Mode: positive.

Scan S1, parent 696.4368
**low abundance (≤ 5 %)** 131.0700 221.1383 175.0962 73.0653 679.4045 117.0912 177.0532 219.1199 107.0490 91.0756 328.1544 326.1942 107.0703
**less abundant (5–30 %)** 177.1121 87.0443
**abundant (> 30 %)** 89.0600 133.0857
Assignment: Likely HO-PEG15-OH, OCCOCCOCCOCCOCCOCCOCCOCCOCCOCCOCCOCCOCCOCCOCCO (C30H62O16, [M+NH4]+). It comes off at 4.4 min.
Peak formulas, by exact mass: 177.1121: C8H17O4+ from *CCOCCOCCOCCO | 133.0857: C6H13O3+ from *CCOCCOCCO | 131.0700: C6H11O3+ | 89.0600: C4H9O2+ from *CCOCCO | 87.0443: C4H7O2+
Possible structures for C30H62O16 [M+NH4]+ (probability): HO-PEG15-OH, OCCOCCOCCOCCOCCOCCOCCOCCOCCOCCOCCOCCOCCOCCOCCO, p=0.89 | none of these, p=0.11

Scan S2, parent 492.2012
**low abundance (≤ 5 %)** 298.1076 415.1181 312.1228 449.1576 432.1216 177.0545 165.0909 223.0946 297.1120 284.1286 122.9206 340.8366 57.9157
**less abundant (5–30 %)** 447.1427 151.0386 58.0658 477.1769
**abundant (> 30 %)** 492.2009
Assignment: Best ion formula, uncertain: C28H30NO7+. This scan alone may not settle the call. It comes off at 4.5 min.
Peak formulas, by exact mass: 492.2009: C28H30NO7+ precursor | 477.1769: C27H27NO7+• | 449.1576: C26H25O7+ (loss of C2H5N) | 447.1427: C26H23O7+ (loss of C2H7N) | 415.1181: C25H19O6+ (loss of C3H11NO) | 312.1228: C18H18NO4+ (loss of C10H12O3) | 298.1076: C17H16NO4+ (loss of C11H14O3) | 165.0909: C10H13O2+ | 151.0386: C8H7O3+ | 58.0658: C3H8N+

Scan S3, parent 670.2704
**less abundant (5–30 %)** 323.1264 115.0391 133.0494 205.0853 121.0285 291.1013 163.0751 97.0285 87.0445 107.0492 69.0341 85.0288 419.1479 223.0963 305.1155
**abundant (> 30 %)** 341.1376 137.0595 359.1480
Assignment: [M+NH4]+ of C31H40O15; a weak lead is Matairesinol 4'-[apiosyl-(1->2)-glucoside], COc1cc(CC2C(=O)OCC2Cc2ccc(OC3OC(CO)C(O)C(O)C3OC3OCC(O)(CO)C3O)c(OC)c2)ccc1O or something close to it. It comes off at 4.8 min.
Peak formulas, by exact mass: 359.1480: C20H23O6+ | 341.1376: C20H21O5+ | 323.1264: C20H19O4+ | 291.1013: C19H15O3+ | 223.0963: C12H15O4+ | 205.0853: C12H13O3+ | 163.0751: C10H11O2+ | 137.0595: C8H9O2+ | 133.0494: C5H9O4+ | 121.0285: C7H5O2+ | 115.0391: C5H7O3+ | 107.0492: C7H7O+ | 97.0285: C5H5O2+ | 87.0445: C4H7O2+ | 85.0288: C4H5O2+ | 69.0341: C4H5O+

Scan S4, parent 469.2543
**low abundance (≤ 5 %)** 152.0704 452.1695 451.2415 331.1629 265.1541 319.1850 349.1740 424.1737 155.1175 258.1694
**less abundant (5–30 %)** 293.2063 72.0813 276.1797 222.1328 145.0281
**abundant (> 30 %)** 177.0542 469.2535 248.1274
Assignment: Tentative formulas, best first: C23H37N2O8+, score 0.83. If C23H37N2O8+: main product ions: 293.2063 C13H29N2O5+, 276.1797 C13H26NO5+, 248.1274 C14H18NO3+, 222.1328 C9H20NO5+, 152.0704 C8H10NO2+, 145.0281 C9H5O2+, 72.0813 C4H10N+. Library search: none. It comes off at 4.4 min.

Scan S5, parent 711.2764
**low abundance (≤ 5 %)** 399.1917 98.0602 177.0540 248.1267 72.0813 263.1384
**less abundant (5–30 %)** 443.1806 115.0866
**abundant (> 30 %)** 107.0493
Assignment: Low-mass fragments fit 115.0866 C5H11N2O+, 107.0493 C7H7O+. Tentative formulas, best first: C36H43N2O13+, score 0.11. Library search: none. It comes off at 4.8 min.

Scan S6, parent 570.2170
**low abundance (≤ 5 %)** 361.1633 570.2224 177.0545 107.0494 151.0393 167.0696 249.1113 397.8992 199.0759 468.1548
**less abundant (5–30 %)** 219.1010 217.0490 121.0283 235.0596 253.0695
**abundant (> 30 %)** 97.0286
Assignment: [M+NH4]+ of C26H32O13; a weak lead is O=C(OCC1(O)COC(OC2C(Oc3ccc(CCO)cc3)OC(CO)C(O)C2O)C1O)c1ccc(O)cc1 or something close to it. Likely class: Organooxygen compounds. It comes off at 4.6 min.
Peak formulas, by exact mass: 570.2224: C26H36NO13+ precursor | 361.1633: C20H25O6+ | 253.0695: C12H13O6+ | 235.0596: C12H11O5+ | 219.1010: C13H15O3+ | 217.0490: C12H9O4+ | 121.0283: C7H5O2+ | 97.0286: C5H5O2+

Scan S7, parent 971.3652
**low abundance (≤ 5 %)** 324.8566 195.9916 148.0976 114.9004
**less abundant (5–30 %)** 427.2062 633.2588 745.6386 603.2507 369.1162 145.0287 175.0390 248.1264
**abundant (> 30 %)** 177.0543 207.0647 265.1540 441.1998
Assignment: Best ion formula, uncertain: C50H60NaO18+. Another ion of the same compound would help confirm this. It comes off at 4.9 min.
Peak formulas, by exact mass: 603.2507: C24H43O17+ | 427.2062: C32H27O+ | 369.1162: C15H22NaO9+ | 207.0647: C11H11O4+ | 175.0390: C10H7O3+ | 145.0287: C9H5O2+

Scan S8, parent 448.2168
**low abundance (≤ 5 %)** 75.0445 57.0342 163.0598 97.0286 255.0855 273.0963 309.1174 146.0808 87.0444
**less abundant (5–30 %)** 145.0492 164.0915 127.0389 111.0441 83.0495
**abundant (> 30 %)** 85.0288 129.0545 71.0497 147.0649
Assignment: [M+NH4]+ of C20H30O10; a weak lead is CC1OC(OC2C(O)C(CO)OC(OCCc3ccccc3)C2O)C(O)C(O)C1O or something close to it. Likely class: Organooxygen compounds. It comes off at 4.3 min.
Peak formulas, by exact mass: 164.0915: C6H14NO4+ | 147.0649: C6H11O4+ | 145.0492: C6H9O4+ | 129.0545: C6H9O3+ | 127.0389: C6H7O3+ | 111.0441: C6H7O2+ | 85.0288: C4H5O2+ | 83.0495: C5H7O+ | 75.0445: C3H7O2+ | 71.0497: C4H7O+ | 57.0342: C3H5O+
Possible structures for C20H30O10 [M+NH4]+ (probability): 2-Phenylethyl D-rutinoside, CC1OC(OCC2OC(OCCc3ccccc3)C(O)C(O)C2O)C(O)C(O)C1O, p=0.30 | CC1OC(OC2C(O)C(CO)OC(OCCc3ccccc3)C2O)C(O)C(O)C1O, p=0.05 | CC1OC(OC2C(OCCc3ccccc3)OC(CO)C(O)C2O)C(O)C(O)C1O, p=0.04 | none of these, p=0.61

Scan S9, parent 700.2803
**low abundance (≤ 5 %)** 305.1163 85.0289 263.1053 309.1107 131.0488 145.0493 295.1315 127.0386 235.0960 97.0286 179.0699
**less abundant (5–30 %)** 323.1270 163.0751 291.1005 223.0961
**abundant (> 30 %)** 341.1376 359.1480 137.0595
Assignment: [M+NH4]+ of C32H42O16; a weak lead is Matairesinol 4'-O-beta-gentiobioside, COc1cc(CC2COC(=O)C2Cc2ccc(OC3OC(COC4OC(CO)C(O)C(O)C4O)C(O)C(O)C3O)c(OC)c2)ccc1O or something close to it. Likely class: Lignan glycosides. It comes off at 4.3 min.
Peak formulas, by exact mass: 359.1480: C20H23O6+ | 341.1376: C20H21O5+ | 323.1270: C20H19O4+ | 305.1163: C20H17O3+ | 291.1005: C19H15O3+ | 223.0961: C12H15O4+ | 163.0751: C10H11O2+ | 137.0595: C8H9O2+
Possible structures for C32H42O16 [M+NH4]+ (probability): Matairesinol 4'-O-beta-gentiobioside, COc1cc(CC2COC(=O)C2Cc2ccc(OC3OC(COC4OC(CO)C(O)C(O)C4O)C(O)C(O)C3O)c(OC)c2)ccc1O, p=0.18 | COc1cc(CC2COC(=O)C2Cc2ccc(OC3OC(CO)C(O)C(O)C3O)c(OC)c2)ccc1OC1OC(CO)C(O)C(O)C1O, p=0.05 | none of these, p=0.77

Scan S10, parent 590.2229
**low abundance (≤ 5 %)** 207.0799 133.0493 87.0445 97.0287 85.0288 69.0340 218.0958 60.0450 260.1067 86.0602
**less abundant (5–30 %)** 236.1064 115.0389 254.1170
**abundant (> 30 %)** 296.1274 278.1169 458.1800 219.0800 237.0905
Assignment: Best ion formula, uncertain: C29H36NO12+. It comes off at 4.8 min.
Peak formulas, by exact mass: 458.1800: C24H28NO8+ (loss of C5H8O4) | 296.1274: C18H18NO3+ | 278.1169: C18H16NO2+ | 254.1170: C16H16NO2+ | 237.0905: C16H13O2+ | 236.1064: C16H14NO+ | 219.0800: C16H11O+ | 207.0799: C15H11O+ | 133.0493: C5H9O4+ | 115.0389: C5H7O3+ | 87.0445: C4H7O2+

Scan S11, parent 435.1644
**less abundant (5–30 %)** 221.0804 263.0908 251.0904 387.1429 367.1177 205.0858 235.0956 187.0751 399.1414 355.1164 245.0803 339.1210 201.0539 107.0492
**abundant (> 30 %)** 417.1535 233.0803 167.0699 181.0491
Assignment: [M+H]+ of C22H26O9; a weak lead is Ciwujiatone, COc1cc(C(=O)C2COC(c3cc(OC)c(O)c(OC)c3)C2CO)cc(OC)c1O or something close to it. Likely class: Furanoid lignans. It comes off at 4.5 min.
Peak formulas, by exact mass: 417.1535: C22H25O8+ (loss of H2O) | 387.1429: C21H23O7+ (loss of CH4O2) | 367.1177: C21H19O6+ (loss of CH8O3) | 355.1164: C20H19O6+ (loss of C2H8O3) | 263.0908: C14H15O5+ (loss of C8H12O4) | 251.0904: C13H15O5+ (loss of C9H12O4) | 245.0803: C14H13O4+ (loss of C8H14O5) | 235.0956: C13H15O4+ | 233.0803: C13H13O4+ | 221.0804: C12H13O4+ | 205.0858: C12H13O3+ | 201.0539: C12H9O3+ | 187.0751: C12H11O2+ | 181.0491: C9H9O4+ | 167.0699: C9H11O3+ | 107.0492: C7H7O+
Possible structures for C22H26O9 [M+H]+ (probability): Ciwujiatone, COc1cc(C(=O)C2COC(c3cc(OC)c(O)c(OC)c3)C2CO)cc(OC)c1O, p=0.38 | COc1cc(C2OCC3C2COC3(O)c2cc(OC)c(O)c(OC)c2)cc(OC)c1O (in silico), p=0.03 | none of these, p=0.59

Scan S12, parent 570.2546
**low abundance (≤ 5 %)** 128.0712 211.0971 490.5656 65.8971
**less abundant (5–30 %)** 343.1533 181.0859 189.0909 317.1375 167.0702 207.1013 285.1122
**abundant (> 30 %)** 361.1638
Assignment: [M+NH4]+ of C27H36O12; a weak lead is COc1cc(C2Oc3c(OC)cc(CCCO)cc3C2COC2OC(CO)C(O)C(O)C2O)cc(OC)c1O or something close to it. Likely class: 2-arylbenzofuran flavonoids. It comes off at 4.6 min.
Peak formulas, by exact mass: 361.1638: C20H25O6+ | 343.1533: C20H23O5+ | 317.1375: C18H21O5+ | 285.1122: C17H17O4+ | 211.0971: C11H15O4+ | 207.1013: C12H15O3+ | 189.0909: C12H13O2+ | 181.0859: C10H13O3+ | 167.0702: C9H11O3+

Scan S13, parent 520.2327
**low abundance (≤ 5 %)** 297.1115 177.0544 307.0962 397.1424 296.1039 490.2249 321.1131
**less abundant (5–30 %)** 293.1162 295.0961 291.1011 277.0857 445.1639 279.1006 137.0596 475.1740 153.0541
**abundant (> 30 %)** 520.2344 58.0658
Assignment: Neutral losses: C2H7N to 475.1740. Low-mass fragments fit 153.0541 C8H9O3+. No formula scored well. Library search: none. It comes off at 4.7 min.

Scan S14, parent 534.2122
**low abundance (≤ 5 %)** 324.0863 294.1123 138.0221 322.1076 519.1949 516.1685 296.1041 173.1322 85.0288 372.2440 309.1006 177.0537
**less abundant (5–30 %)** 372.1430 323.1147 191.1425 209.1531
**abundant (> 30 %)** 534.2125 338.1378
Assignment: Best ion formula, uncertain: C30H32NO8+. It comes off at 4.7 min.
Peak formulas, by exact mass: 534.2125: C30H32NO8+ precursor | 372.1430: C20H22NO6+ (loss of C10H10O2) | 338.1378: C20H20NO4+ (loss of C10H12O4) | 323.1147: C19H17NO4+• | 209.1531: C13H21O2+ | 191.1425: C13H19O+

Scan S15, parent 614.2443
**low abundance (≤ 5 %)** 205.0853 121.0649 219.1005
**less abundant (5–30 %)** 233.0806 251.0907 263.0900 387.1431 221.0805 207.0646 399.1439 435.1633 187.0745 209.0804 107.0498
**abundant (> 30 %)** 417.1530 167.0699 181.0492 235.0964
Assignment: [M+NH4]+ of C28H36O14; a weak lead is COc1cc(C(=O)C2COC(c3cc(OC)c(OC4OC(CO)C(O)C(O)C4O)c(OC)c3)C2CO)cc(OC)c1O or something close to it. Likely class: Lignan glycosides. It comes off at 4.4 min.
Peak formulas, by exact mass: 435.1633: C22H27O9+ (loss of C6H13NO5) | 417.1530: C22H25O8+ (loss of C6H15NO6) | 387.1431: C21H23O7+ | 251.0907: C13H15O5+ | 235.0964: C13H15O4+ | 233.0806: C13H13O4+ | 221.0805: C12H13O4+ | 219.1005: C13H15O3+ | 209.0804: C11H13O4+ | 207.0646: C11H11O4+ | 205.0853: C12H13O3+ | 187.0745: C12H11O2+ | 181.0492: C9H9O4+ | 167.0699: C9H11O3+ | 121.0649: C8H9O+ | 107.0498: C7H7O+

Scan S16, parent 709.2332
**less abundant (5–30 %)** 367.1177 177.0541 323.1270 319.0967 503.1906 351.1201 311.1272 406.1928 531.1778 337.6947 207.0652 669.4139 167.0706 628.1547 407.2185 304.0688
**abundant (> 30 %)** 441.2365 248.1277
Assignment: Best ion formula, uncertain: C31H42NaO17+. This scan alone may not settle the call. It comes off at 4.9 min.

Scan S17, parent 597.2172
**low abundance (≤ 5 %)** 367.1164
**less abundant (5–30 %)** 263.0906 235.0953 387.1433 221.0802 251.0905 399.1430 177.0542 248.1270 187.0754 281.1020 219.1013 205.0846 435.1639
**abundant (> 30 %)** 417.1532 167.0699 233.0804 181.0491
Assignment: [M+H]+ of C28H36O14; a weak lead is COc1cc(C(=O)C2COC(c3cc(OC)c(OC4OC(CO)C(O)C(O)C4O)c(OC)c3)C2CO)cc(OC)c1O or something close to it. Likely class: Lignan glycosides. It comes off at 4.5 min.
Peak formulas, by exact mass: 435.1639: C22H27O9+ (loss of C6H10O5) | 417.1532: C22H25O8+ (loss of C6H12O6) | 399.1430: C22H23O7+ (loss of C6H14O7) | 387.1433: C21H23O7+ | 281.1020: C14H17O6+ | 263.0906: C14H15O5+ | 251.0905: C13H15O5+ | 235.0953: C13H15O4+ | 233.0804: C13H13O4+ | 221.0802: C12H13O4+ | 219.1013: C13H15O3+ | 187.0754: C12H11O2+ | 181.0491: C9H9O4+ | 167.0699: C9H11O3+

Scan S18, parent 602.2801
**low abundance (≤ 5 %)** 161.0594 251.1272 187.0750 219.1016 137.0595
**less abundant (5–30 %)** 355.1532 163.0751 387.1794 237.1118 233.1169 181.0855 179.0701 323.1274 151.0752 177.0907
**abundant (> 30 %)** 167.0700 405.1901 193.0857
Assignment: [M+NH4]+ of C28H40O13; a weak lead is COc1cc(CC(CO)C(COC2OC(CO)C(O)C(O)C2O)Cc2cc(OC)c(O)c(OC)c2)cc(OC)c1O or something close to it. Likely class: Lignan glycosides. It comes off at 4.3 min.
Peak formulas, by exact mass: 405.1901: C22H29O7+ (loss of C6H15NO6) | 323.1274: C20H19O4+ | 237.1118: C13H17O4+ | 233.1169: C14H17O3+ | 193.0857: C11H13O3+ | 181.0855: C10H13O3+ | 179.0701: C10H11O3+ | 177.0907: C11H13O2+ | 167.0700: C9H11O3+ | 163.0751: C10H11O2+ | 151.0752: C9H11O2+
Possible structures for C28H40O13 [M+NH4]+ (probability): COc1cc(CC(CO)C(COC2OC(CO)C(O)C(O)C2O)Cc2cc(OC)c(O)c(OC)c2)cc(OC)c1O, p=0.23 | COCC(Cc1cc(OC)c(O)c(OC)c1)C(COC1OC(CO)C(O)C(O)C1O)Cc1cc(O)c(O)c(OC)c1, p=0.04 | COc1cc(CC(CO)C(CO)Cc2cc(OC)c(OC3OC(CO)C(O)C(O)C3O)c(OC)c2)cc(OC)c1O, p=0.03 | none of these, p=0.70

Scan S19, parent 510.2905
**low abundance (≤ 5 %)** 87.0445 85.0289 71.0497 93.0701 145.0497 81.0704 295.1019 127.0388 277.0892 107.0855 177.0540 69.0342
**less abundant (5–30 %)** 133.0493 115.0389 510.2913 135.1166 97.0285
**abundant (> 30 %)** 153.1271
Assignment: Best ion formula, uncertain: C23H44NO11+. It comes off at 4.6 min.
Peak formulas, by exact mass: 510.2913: C23H44NO11+ precursor | 153.1271: C10H17O+ | 135.1166: C10H15+ | 133.0493: C5H9O4+ | 115.0389: C5H7O3+ | 97.0285: C5H5O2+

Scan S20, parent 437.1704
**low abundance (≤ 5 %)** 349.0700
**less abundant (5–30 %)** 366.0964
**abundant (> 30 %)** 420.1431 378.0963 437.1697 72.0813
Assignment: Best ion formula, uncertain: C24H25N2O6+. It comes off at 4.7 min.
Peak formulas, by exact mass: 437.1697: C24H25N2O6+ precursor | 420.1431: C24H22NO6+ (loss of NH3) | 378.0963: C21H16NO6+ (loss of C3H9N) | 366.0964: C20H16NO6+ (loss of C4H9N) | 72.0813: C4H10N+

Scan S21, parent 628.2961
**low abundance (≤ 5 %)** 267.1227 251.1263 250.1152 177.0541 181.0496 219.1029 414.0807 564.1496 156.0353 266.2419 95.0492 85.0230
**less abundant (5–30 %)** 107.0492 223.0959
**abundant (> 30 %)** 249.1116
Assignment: Best ion formula, uncertain: C30H46NO13+. It comes off at 4.2 min.
Peak formulas, by exact mass: 267.1227: C14H19O5+ | 249.1116: C14H17O4+ | 223.0959: C12H15O4+ | 107.0492: C7H7O+

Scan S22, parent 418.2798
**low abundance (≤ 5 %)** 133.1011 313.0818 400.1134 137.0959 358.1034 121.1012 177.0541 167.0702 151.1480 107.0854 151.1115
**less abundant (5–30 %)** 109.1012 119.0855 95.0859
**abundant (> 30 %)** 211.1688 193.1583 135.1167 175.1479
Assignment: Likely formula C21H36O7 ([M+NH4]+, ion C21H40NO7+). It comes off at 4.8 min.
Peak formulas, by exact mass: 211.1688: C13H23O2+ | 193.1583: C13H21O+ | 175.1479: C13H19+ | 135.1167: C10H15+ | 133.1011: C10H13+ | 119.0855: C9H11+ | 109.1012: C8H13+ | 95.0859: C7H11+

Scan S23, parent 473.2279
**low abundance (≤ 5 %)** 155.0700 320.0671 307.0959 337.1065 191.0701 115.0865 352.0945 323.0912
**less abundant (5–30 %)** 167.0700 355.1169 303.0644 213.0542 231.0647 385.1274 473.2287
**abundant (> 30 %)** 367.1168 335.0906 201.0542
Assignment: Best ion formula, uncertain: C25H33N2O7+. This scan alone may not settle the call. It comes off at 4.2 min.

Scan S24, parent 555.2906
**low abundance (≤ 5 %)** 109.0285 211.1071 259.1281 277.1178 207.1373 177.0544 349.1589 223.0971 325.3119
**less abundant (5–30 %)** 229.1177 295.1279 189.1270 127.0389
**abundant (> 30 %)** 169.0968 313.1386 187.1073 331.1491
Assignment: Likely formula C27H42N2O10 ([M+H]+, ion C27H43N2O10+). It comes off at 4.6 min.
Peak formulas, by exact mass: 331.1491: C14H23N2O7+ | 313.1386: C14H21N2O6+ | 295.1279: C14H19N2O5+ | 229.1177: C10H17N2O4+ | 189.1270: C13H17O+ | 187.1073: C8H15N2O3+ | 169.0968: C8H13N2O2+ | 127.0389: C6H7O3+ | 109.0285: C6H5O2+

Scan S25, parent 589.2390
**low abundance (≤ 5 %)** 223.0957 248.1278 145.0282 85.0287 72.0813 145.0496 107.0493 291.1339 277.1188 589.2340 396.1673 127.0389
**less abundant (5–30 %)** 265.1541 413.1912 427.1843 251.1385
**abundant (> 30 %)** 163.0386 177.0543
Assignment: Tentative formulas, best first: C29H37N2O11+, score 0.24. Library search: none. It comes off at 4.7 min.

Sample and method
Source: Nandina domestica
Instrument: Orbitrap Fusion
Study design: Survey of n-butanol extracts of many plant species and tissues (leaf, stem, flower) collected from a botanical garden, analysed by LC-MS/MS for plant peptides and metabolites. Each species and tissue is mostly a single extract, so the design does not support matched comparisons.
Setting: botanical garden, adult live plants
Material: stem
Dataset: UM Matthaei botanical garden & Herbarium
Keywords: Plant peptides
